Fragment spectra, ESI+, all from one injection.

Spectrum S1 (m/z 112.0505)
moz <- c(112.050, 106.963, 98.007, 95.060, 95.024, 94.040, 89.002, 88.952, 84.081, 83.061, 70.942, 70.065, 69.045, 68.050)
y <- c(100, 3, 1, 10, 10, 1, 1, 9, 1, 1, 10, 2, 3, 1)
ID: Likely formula C4H5N3O ([M+H]+, ion C4H6N3O+). Observed at 1.6 min.

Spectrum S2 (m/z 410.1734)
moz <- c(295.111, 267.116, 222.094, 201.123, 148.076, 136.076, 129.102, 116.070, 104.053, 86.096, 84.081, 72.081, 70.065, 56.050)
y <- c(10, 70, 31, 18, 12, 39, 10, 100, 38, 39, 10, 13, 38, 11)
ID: Low-mass fragments fit 136.076 C8H10NO+, 129.102 C6H13N2O+, 116.070 C5H10NO2+, 86.096 C5H12N+, 84.081 C5H10N+, 72.081 C4H10N+, 70.065 C4H8N+, 56.050 C3H6N+. Possible markers: 136.076 (tyrosine immonium), 86.096 (leucine or isoleucine immonium), 70.065 (proline immonium). Ranked ion formulas (unconfirmed): C19H28N3O5S+, score 0.19. Observed at 2.1 min.

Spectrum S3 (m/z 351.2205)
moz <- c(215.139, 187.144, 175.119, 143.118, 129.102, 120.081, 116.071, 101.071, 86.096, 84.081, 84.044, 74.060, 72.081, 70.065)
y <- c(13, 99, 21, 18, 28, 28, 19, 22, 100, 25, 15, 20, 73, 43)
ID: Low-mass fragments fit 143.118 C7H15N2O+, 129.102 C6H13N2O+, 120.081 C8H10N+, 116.071 C5H10NO2+, 101.071 C4H9N2O+, 86.096 C5H12N+, 84.081 C5H10N+, 84.044 C4H6NO+, 74.060 C3H8NO+, 72.081 C4H10N+, 70.065 C4H8N+. Possible markers: 120.081 (phenylalanine immonium), 86.096 (leucine or isoleucine immonium), 84.081 (lysine or pipecolate immonium). Observed at 2.0 min.

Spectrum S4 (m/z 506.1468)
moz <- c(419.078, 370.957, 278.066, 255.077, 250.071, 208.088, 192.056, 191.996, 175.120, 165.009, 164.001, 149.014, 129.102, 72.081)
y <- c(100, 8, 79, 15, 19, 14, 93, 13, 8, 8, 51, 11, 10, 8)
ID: Low-mass fragments fit 129.102 C6H13N2O+, 72.081 C4H10N+. Observed at 1.3 min.

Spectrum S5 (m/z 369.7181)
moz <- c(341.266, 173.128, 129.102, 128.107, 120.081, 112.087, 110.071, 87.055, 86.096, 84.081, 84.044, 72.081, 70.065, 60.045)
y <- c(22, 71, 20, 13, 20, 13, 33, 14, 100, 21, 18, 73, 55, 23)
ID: Low-mass fragments fit 129.102 C6H13N2O+, 128.107 C7H14NO+, 120.081 C8H10N+, 112.087 C5H10N3+, 110.071 C5H8N3+, 87.055 C3H7N2O+, 86.096 C5H12N+, 84.081 C5H10N+, 84.044 C4H6NO+, 72.081 C4H10N+, 70.065 C4H8N+, 60.045 C2H6NO+. Possible markers: 120.081 (phenylalanine immonium), 110.071 (histidine immonium), 86.096 (leucine or isoleucine immonium). Observed at 2.3 min.

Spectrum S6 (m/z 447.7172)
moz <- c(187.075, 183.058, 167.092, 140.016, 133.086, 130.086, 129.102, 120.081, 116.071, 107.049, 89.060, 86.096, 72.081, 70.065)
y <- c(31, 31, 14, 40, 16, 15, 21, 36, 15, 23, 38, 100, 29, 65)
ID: Low-mass fragments fit 167.092 C7H11N4O+, 133.086 C6H13O3+, 130.086 C6H12NO2+, 129.102 C6H13N2O+, 120.081 C8H10N+, 116.071 C5H10NO2+, 107.049 C7H7O+, 89.060 C4H9O2+, 86.096 C5H12N+, 72.081 C4H10N+, 70.065 C4H8N+. Possible markers: 133.086 (polyethylene glycol unit), 120.081 (phenylalanine immonium), 89.060 (polyethylene glycol unit). Observed at 3.4 min.

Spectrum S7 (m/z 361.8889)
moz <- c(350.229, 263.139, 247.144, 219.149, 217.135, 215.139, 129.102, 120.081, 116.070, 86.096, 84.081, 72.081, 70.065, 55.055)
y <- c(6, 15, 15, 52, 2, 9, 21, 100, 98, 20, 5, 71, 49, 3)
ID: Low-mass fragments fit 129.102 C6H13N2O+, 120.081 C8H10N+, 116.070 C5H10NO2+, 86.096 C5H12N+, 72.081 C4H10N+, 70.065 C4H8N+. Possible markers: 120.081 (phenylalanine immonium), 86.096 (leucine or isoleucine immonium), 70.065 (proline immonium). Observed at 2.7 min.

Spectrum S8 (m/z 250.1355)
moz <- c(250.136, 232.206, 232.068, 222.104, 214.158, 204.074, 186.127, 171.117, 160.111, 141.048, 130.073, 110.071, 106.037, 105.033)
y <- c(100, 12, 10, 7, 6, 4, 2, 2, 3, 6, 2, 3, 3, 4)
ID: Neutral losses: C2H4 to 222.104, HCl to 214.158. Low-mass fragments fit 171.117 C13H15+, 160.111 C11H14N+, 110.071 C5H8N3+. Possible markers: 110.071 (histidine immonium). Observed at 3.3 min.

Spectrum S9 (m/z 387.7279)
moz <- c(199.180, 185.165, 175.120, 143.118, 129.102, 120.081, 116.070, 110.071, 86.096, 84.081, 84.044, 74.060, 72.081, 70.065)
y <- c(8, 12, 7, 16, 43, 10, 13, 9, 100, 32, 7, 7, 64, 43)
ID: Low-mass fragments fit 143.118 C7H15N2O+, 129.102 C6H13N2O+, 120.081 C8H10N+, 116.070 C5H10NO2+, 110.071 C5H8N3+, 86.096 C5H12N+, 84.081 C5H10N+, 84.044 C4H6NO+, 74.060 C3H8NO+, 72.081 C4H10N+, 70.065 C4H8N+. Possible markers: 86.096 (leucine or isoleucine immonium), 84.081 (lysine or pipecolate immonium), 70.065 (proline immonium). Observed at 2.3 min.

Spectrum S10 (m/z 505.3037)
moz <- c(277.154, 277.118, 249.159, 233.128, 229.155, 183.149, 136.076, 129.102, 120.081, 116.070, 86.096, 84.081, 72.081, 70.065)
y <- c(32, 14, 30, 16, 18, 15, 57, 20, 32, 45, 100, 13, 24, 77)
label <- c("C15H21N2O3+", "C14H17N2O4+", "C14H21N2O2+", "C13H17N2O2+", "C11H21N2O3+", "C10H19N2O+", "C8H10NO+", "C6H13N2O+", "C8H10N+", "C5H10NO2+", "C5H12N+", "C5H10N+", "C4H10N+", "C4H8N+")
ID: [M+H]+ of C26H40N4O6; a weak lead is CCC(C)C(NC(=O)C1CCCN1C(=O)C(NC(=O)C(N)Cc1ccc(O)cc1)C(C)CC)C(=O)O or something close to it. (p = 0.52). Observed at 3.3 min.

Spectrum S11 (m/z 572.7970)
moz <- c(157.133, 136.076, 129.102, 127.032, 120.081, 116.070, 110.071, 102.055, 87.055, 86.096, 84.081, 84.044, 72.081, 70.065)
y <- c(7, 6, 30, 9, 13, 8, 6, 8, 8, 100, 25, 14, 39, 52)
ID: Low-mass fragments fit 157.133 C8H17N2O+, 136.076 C8H10NO+, 129.102 C6H13N2O+, 120.081 C8H10N+, 116.070 C5H10NO2+, 110.071 C5H8N3+, 102.055 C4H8NO2+, 87.055 C3H7N2O+, 86.096 C5H12N+, 84.081 C5H10N+, 84.044 C4H6NO+, 72.081 C4H10N+, 70.065 C4H8N+. Possible markers: 86.096 (leucine or isoleucine immonium), 84.081 (lysine or pipecolate immonium), 70.065 (proline immonium). Observed at 3.0 min.

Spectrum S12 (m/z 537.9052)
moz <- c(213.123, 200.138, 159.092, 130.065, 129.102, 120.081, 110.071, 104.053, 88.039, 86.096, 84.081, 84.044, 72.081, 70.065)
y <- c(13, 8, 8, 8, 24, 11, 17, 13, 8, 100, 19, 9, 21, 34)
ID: Low-mass fragments fit 159.092 C10H11N2+, 130.065 C9H8N+, 129.102 C6H13N2O+, 120.081 C8H10N+, 110.071 C5H8N3+, 88.039 C3H6NO2+, 86.096 C5H12N+, 84.081 C5H10N+, 84.044 C4H6NO+, 72.081 C4H10N+, 70.065 C4H8N+. Possible markers: 110.071 (histidine immonium), 86.096 (leucine or isoleucine immonium), 84.081 (lysine or pipecolate immonium). Observed at 3.3 min.

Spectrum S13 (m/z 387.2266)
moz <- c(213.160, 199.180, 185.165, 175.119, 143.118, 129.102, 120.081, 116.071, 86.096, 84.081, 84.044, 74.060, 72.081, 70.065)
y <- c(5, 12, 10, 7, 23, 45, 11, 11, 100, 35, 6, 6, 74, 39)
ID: Low-mass fragments fit 143.118 C7H15N2O+, 129.102 C6H13N2O+, 120.081 C8H10N+, 116.071 C5H10NO2+, 86.096 C5H12N+, 84.081 C5H10N+, 84.044 C4H6NO+, 74.060 C3H8NO+, 72.081 C4H10N+, 70.065 C4H8N+. Possible markers: 86.096 (leucine or isoleucine immonium), 84.081 (lysine or pipecolate immonium), 70.065 (proline immonium). Ranked ion formulas (unconfirmed): C22H31N2O4+, score 0.28. Observed at 2.3 min.

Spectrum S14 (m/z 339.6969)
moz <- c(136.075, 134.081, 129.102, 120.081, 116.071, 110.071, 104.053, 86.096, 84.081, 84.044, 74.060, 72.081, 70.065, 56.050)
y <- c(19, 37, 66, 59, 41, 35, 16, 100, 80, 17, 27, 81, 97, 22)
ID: Low-mass fragments fit 136.075 C8H10NO+, 134.081 C5H12NO3+, 129.102 C6H13N2O+, 120.081 C8H10N+, 116.071 C5H10NO2+, 110.071 C5H8N3+, 86.096 C5H12N+, 84.081 C5H10N+, 84.044 C4H6NO+, 74.060 C3H8NO+, 72.081 C4H10N+, 70.065 C4H8N+, 56.050 C3H6N+. Possible markers: 136.075 (tyrosine immonium), 120.081 (phenylalanine immonium), 110.071 (histidine immonium). Observed at 2.3 min.

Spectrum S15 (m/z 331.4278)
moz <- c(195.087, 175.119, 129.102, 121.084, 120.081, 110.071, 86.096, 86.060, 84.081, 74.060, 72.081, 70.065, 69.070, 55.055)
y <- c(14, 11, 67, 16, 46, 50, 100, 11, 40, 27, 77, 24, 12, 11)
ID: Low-mass fragments fit 129.102 C6H13N2O+, 120.081 C8H10N+, 110.071 C5H8N3+, 86.096 C5H12N+, 86.060 C4H8NO+, 84.081 C5H10N+, 74.060 C3H8NO+, 72.081 C4H10N+, 70.065 C4H8N+, 69.070 C5H9+, 55.055 C4H7+. Possible markers: 120.081 (phenylalanine immonium), 110.071 (histidine immonium), 86.096 (leucine or isoleucine immonium). Observed at 2.1 min.

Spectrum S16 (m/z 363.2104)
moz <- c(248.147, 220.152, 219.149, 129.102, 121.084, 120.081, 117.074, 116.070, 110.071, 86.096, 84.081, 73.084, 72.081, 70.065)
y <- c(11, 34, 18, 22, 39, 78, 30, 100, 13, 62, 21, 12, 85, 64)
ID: Best ion formula, uncertain: C19H28N3O4+. The selected precursor is its M+1 isotope peak. (p = 0.51). Observed at 2.6 min.

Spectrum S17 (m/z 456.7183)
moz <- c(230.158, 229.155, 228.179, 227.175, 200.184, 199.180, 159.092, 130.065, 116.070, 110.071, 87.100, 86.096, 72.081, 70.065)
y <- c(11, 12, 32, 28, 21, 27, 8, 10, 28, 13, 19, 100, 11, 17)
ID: Low-mass fragments fit 159.092 C10H11N2+, 130.065 C9H8N+, 116.070 C5H10NO2+, 110.071 C5H8N3+, 86.096 C5H12N+, 72.081 C4H10N+, 70.065 C4H8N+. Possible markers: 86.096 (leucine or isoleucine immonium), 70.065 (proline immonium). Observed at 3.4 min.

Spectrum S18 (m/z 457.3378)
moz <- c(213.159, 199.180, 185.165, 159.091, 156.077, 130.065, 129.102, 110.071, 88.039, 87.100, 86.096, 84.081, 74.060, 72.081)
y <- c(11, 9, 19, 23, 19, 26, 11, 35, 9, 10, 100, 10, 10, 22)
label <- c("C11H21N2O2+", "C11H23N2O+", "C10H21N2O+", "C10H11N2+", "C6H10N3O2+", "C9H8N+", "C6H13N2O+", "C5H8N3+", "C3H6NO2+", NA, "C5H12N+", "C5H10N+", "C3H8NO+", "C4H10N+")
ID: Best ion formula, uncertain: C23H45N4O5+. (p = 0.64). Observed at 3.4 min.

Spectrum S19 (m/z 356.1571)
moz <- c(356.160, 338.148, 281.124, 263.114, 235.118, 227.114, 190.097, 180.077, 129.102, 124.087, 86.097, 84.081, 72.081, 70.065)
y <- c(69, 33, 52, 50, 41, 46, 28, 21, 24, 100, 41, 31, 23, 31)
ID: Neutral losses: C2H5NO2 to 281.124, C5H7NO3 to 227.114. Low-mass fragments fit 129.102 C6H13N2O+, 124.087 C6H10N3+, 86.097 C5H12N+, 84.081 C5H10N+, 72.081 C4H10N+, 70.065 C4H8N+. Possible markers: 86.097 (leucine or isoleucine immonium), 84.081 (lysine or pipecolate immonium), 70.065 (proline immonium). Ranked ion formulas (unconfirmed): C14H22N5O6+, score 0.33. Observed at 1.9 min.

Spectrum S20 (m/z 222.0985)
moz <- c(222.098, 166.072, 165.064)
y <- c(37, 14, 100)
label <- c("C9H12N5O2+ precursor", "C6H8N5O+ (loss of C3H4O)", "C6H7N5O+•")
ID: Tentatively Isosepiapterin, CCC(=O)C1=Nc2c([nH]c(N)nc2=O)NC1 (C9H11N5O2, [M+H]+). Likely class: Pteridines and derivatives. (p = 0.54). Observed at 1.2 min.
Possible structures (probability): Isosepiapterin, CCC(=O)C1=Nc2c([nH]c(N)nc2=O)NC1 as [M+H]+ 0.54; Dihydrobiopterin, CC(O)C(O)C1=Nc2c([nH]c(N)nc2=O)NC1 as [M+H-H2O]+ 0.03; not listed 0.43

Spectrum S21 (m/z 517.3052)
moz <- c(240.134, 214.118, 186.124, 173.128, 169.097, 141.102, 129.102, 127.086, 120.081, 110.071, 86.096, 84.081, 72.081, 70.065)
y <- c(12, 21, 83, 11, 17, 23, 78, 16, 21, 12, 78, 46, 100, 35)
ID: Low-mass fragments fit 173.128 C8H17N2O2+, 169.097 C8H13N2O2+, 141.102 C7H13N2O+, 129.102 C6H13N2O+, 127.086 C6H11N2O+, 120.081 C8H10N+, 110.071 C5H8N3+, 86.096 C5H12N+, 84.081 C5H10N+, 72.081 C4H10N+, 70.065 C4H8N+. Possible markers: 120.081 (phenylalanine immonium), 86.096 (leucine or isoleucine immonium), 84.081 (lysine or pipecolate immonium). Observed at 2.6 min.

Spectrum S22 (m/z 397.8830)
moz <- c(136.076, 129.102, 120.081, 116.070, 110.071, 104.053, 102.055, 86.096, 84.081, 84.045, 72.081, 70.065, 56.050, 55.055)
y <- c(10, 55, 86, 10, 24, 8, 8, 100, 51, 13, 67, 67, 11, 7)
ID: Low-mass fragments fit 136.076 C8H10NO+, 129.102 C6H13N2O+, 120.081 C8H10N+, 116.070 C5H10NO2+, 110.071 C5H8N3+, 102.055 C4H8NO2+, 86.096 C5H12N+, 84.081 C5H10N+, 84.045 C4H6NO+, 72.081 C4H10N+, 70.065 C4H8N+, 56.050 C3H6N+, 55.055 C4H7+. Possible markers: 120.081 (phenylalanine immonium), 110.071 (histidine immonium), 86.096 (leucine or isoleucine immonium). Observed at 2.6 min.

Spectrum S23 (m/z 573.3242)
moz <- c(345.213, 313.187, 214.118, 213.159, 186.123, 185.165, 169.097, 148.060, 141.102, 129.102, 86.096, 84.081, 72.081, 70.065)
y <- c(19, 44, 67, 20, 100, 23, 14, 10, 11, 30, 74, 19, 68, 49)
label <- c("C15H29N4O5+", "C14H25N4O4+", "C9H16N3O3+", "C11H21N2O2+", "C8H16N3O2+", "C10H21N2O+", "C8H13N2O2+", "C5H10NO4+", "C7H13N2O+", "C6H13N2O+", "C5H12N+", "C5H10N+", "C4H10N+", "C4H8N+")
ID: Best ion formula, uncertain: C25H45N6O9+. (p = 0.56). Observed at 2.5 min.

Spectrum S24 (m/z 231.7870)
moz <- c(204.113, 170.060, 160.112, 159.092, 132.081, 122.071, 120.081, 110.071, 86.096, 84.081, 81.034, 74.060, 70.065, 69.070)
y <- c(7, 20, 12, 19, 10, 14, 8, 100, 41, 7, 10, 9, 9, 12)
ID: Not annotated. Observed at 1.8 min.

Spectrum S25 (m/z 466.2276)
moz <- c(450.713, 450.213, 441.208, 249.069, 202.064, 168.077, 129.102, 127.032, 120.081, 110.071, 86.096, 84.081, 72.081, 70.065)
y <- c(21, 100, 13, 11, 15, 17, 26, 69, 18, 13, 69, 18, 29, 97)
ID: Low-mass fragments fit 168.077 C7H10N3O2+, 129.102 C6H13N2O+, 120.081 C8H10N+, 110.071 C5H8N3+, 86.096 C5H12N+, 84.081 C5H10N+, 72.081 C4H10N+, 70.065 C4H8N+. Possible markers: 120.081 (phenylalanine immonium), 86.096 (leucine or isoleucine immonium), 84.081 (lysine or pipecolate immonium). Observed at 2.8 min.

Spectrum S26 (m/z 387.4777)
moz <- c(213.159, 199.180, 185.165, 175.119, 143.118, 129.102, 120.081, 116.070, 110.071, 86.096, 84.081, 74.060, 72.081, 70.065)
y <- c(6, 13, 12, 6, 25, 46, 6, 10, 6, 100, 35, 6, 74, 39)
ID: Low-mass fragments fit 143.118 C7H15N2O+, 129.102 C6H13N2O+, 120.081 C8H10N+, 116.070 C5H10NO2+, 110.071 C5H8N3+, 86.096 C5H12N+, 84.081 C5H10N+, 74.060 C3H8NO+, 72.081 C4H10N+, 70.065 C4H8N+. Possible markers: 86.096 (leucine or isoleucine immonium), 84.081 (lysine or pipecolate immonium), 70.065 (proline immonium). Observed at 2.3 min.

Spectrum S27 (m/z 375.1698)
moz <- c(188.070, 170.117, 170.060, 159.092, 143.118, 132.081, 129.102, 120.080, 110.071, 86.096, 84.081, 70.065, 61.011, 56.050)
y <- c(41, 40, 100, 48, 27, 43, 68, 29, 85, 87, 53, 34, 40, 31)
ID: Low-mass fragments fit 170.117 C9H16NO2+, 159.092 C10H11N2+, 143.118 C7H15N2O+, 132.081 C9H10N+, 129.102 C6H13N2O+, 120.080 C8H10N+, 110.071 C5H8N3+, 86.096 C5H12N+, 84.081 C5H10N+, 70.065 C4H8N+, 56.050 C3H6N+. Possible markers: 159.092 (tryptophan immonium), 120.080 (phenylalanine immonium), 110.071 (histidine immonium). Ranked ion formulas (unconfirmed): C15H27N4O5S+, score 0.16. Observed at 3.1 min.

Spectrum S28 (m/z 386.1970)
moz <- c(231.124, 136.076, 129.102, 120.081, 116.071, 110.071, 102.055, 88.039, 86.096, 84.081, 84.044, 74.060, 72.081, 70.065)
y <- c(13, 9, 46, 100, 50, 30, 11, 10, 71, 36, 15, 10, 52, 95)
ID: Low-mass fragments fit 136.076 C8H10NO+, 129.102 C6H13N2O+, 120.081 C8H10N+, 116.071 C5H10NO2+, 110.071 C5H8N3+, 102.055 C4H8NO2+, 88.039 C3H6NO2+, 86.096 C5H12N+, 84.081 C5H10N+, 84.044 C4H6NO+, 74.060 C3H8NO+, 72.081 C4H10N+, 70.065 C4H8N+. Possible markers: 120.081 (phenylalanine immonium), 110.071 (histidine immonium), 86.096 (leucine or isoleucine immonium). Observed at 2.3 min.

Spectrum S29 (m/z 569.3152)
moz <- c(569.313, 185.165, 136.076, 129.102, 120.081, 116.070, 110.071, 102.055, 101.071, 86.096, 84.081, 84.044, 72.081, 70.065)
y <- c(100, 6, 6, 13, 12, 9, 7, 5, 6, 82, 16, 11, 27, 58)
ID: Low-mass fragments fit 136.076 C8H10NO+, 129.102 C6H13N2O+, 120.081 C8H10N+, 116.070 C5H10NO2+, 110.071 C5H8N3+, 102.055 C4H8NO2+, 101.071 C4H9N2O+, 86.096 C5H12N+, 84.081 C5H10N+, 84.044 C4H6NO+, 72.081 C4H10N+, 70.065 C4H8N+. Possible markers: 86.096 (leucine or isoleucine immonium), 84.081 (lysine or pipecolate immonium), 70.065 (proline immonium). Ranked ion formulas (unconfirmed): C39H41N2O2+, score 0.39; C23H41N10O7+, score 0.12. Observed at 3.0 min.

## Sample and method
Source given for the study: environmental samples
Instrument: Q Exactive
Preparation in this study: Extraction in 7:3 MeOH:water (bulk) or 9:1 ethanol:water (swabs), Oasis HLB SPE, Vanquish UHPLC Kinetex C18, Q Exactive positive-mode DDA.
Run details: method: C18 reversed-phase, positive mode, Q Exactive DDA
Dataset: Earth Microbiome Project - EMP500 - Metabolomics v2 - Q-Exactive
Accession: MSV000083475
